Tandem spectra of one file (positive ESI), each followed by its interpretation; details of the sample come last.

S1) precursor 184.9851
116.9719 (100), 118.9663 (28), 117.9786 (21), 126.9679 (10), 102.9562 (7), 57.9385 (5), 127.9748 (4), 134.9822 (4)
Likely inorganic or metal-containing ion. (p = 0.80). Observed at 11.0 min.

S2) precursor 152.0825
110.0720 (100, C5H8N3+ loss of C2H2O), 109.0767 (50, C6H9N2+ loss of HNCO), 124.0869 (45, C6H10N3+ loss of CO), 122.0855 (38), 135.0910 (37), 107.0728 (19), 92.0511 (19, C6H6N+ loss of CH4N2O), 83.0596 (17, C4H7N2+ loss of C3H3NO), 111.0683 (16), 111.0914 (15), 125.1060 (13), 149.0712 (13), 105.0448 (12, C6H5N2+ loss of CH5NO), 136.0974 (12), 106.0651 (12), 121.0758 (12), 152.0827 (12, C7H10N3O+ (precursor)), 137.1038 (11), 108.0737 (11), 93.0453 (10, C5H5N2+ loss of C2H5NO), 108.0468 (10)
C7H10N3O+; most likely C7H9N3O as [M+H]+. No structure assigned. (p = 0.87). Observed at 12.1 min.
Ranked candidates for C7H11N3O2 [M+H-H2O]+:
- 1-Methyl-L-histidine, Cn1cnc(CC(N)C(=O)O)c1: 0.17
- not listed: 0.83

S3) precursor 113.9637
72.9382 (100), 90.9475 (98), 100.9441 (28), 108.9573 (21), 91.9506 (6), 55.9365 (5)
Likely inorganic or metal-containing ion. (p = 0.80). Observed at 12.3 min.

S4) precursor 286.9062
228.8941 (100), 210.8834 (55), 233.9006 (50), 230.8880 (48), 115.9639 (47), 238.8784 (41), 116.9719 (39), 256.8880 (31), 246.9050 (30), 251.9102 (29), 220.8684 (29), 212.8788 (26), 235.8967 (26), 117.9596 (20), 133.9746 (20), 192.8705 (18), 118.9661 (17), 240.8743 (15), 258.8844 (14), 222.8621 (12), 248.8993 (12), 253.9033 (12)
Likely inorganic or metal-containing ion. (p = 0.80). Observed at 11.9 min.

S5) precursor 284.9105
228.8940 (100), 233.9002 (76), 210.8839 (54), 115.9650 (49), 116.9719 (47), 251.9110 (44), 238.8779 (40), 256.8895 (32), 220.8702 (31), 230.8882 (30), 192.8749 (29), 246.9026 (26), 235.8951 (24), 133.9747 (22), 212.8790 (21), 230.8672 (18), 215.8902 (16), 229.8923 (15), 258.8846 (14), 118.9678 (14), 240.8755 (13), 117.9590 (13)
Likely inorganic or metal-containing ion. (p = 0.80). Observed at 12.0 min.

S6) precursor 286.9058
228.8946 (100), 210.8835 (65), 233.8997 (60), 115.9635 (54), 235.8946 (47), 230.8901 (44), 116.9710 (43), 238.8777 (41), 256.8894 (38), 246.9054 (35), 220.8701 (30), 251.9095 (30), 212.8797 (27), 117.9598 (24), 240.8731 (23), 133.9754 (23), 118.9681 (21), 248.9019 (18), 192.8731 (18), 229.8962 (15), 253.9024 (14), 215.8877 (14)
Likely inorganic or metal-containing ion. (p = 0.80). Observed at 11.8 min.

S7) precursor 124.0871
124.0883 (100, C6H10N3+ (precursor)), 83.0606 (25, C4H7N2+ loss of C2H3N), 107.0607 (15, C6H7N2+ loss of NH3), 82.0647 (12, C5H8N+ loss of CH2N2), 116.9685 (9), 84.0586 (7), 96.0656 (6), 106.0647 (6), 66.0347 (6, C4H4N+ loss of C2H6N2), 79.0535 (5)
Ion formula probably C6H10N3+. Class: Diazines. (p = 0.89). Observed at 12.2 min.

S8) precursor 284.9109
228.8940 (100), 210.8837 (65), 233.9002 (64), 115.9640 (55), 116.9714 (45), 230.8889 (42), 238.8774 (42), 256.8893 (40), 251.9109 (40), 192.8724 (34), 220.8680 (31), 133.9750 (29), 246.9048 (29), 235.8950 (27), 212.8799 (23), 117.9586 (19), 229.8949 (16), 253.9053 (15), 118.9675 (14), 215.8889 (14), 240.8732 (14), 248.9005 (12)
Likely inorganic or metal-containing ion. (p = 0.80). Observed at 11.0 min.

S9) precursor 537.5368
282.2790 (100, C18H36NO+), 299.3056 (20, C18H39N2O+), 283.2821 (20), 281.2963 (13, C18H37N2+), 426.7984 (10), 336.8020 (9), 381.7993 (8), 537.5391 (5, C34H69N2O2+ (precursor)), 318.7916 (5), 300.3104 (4), 489.8059 (3), 408.7852 (3), 363.7899 (3)
Tentatively N-[2-(hexadecanoylamino)ethyl]hexadecanamide, CCCCCCCCCCCCCCCC(=O)NCCNC(=O)CCCCCCCCCCCCCCC or a related isomer (C34H68N2O2, [M+H]+). Class: Fatty Acyls. (p = 0.66). Observed at 11.3 min.
Ranked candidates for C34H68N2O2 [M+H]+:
- N-[2-(hexadecanoylamino)ethyl]hexadecanamide, CCCCCCCCCCCCCCCC(=O)NCCNC(=O)CCCCCCCCCCCCCCC: 0.66
- not listed: 0.34

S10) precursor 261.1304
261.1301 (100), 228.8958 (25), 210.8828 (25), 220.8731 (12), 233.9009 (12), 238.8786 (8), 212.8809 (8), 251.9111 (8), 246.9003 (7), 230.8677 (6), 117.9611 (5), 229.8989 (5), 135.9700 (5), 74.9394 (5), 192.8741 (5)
Likely inorganic or metal-containing ion. This scan alone may not settle the call. (p = 0.78). Observed at 12.1 min.

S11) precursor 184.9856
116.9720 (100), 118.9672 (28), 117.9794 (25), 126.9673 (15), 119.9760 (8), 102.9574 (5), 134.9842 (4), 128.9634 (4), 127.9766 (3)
Likely inorganic or metal-containing ion. (p = 0.80). Observed at 11.5 min.

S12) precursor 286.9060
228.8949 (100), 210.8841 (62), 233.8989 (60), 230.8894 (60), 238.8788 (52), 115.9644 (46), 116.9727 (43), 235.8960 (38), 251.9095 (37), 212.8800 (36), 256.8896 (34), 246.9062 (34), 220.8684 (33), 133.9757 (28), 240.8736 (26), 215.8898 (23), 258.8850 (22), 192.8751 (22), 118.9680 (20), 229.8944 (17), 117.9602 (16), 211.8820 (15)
Likely inorganic or metal-containing ion. (p = 0.80). Observed at 11.6 min.

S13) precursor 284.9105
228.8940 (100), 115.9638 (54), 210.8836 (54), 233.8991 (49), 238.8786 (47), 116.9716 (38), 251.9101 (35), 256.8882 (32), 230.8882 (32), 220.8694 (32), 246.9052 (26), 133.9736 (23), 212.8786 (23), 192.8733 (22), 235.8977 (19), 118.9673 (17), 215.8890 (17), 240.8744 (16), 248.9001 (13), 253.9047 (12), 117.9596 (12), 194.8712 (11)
Likely inorganic or metal-containing ion. (p = 0.80). Observed at 11.5 min.

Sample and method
Organism or sample type: Homo sapiens
Acquired on: maXis
Preparation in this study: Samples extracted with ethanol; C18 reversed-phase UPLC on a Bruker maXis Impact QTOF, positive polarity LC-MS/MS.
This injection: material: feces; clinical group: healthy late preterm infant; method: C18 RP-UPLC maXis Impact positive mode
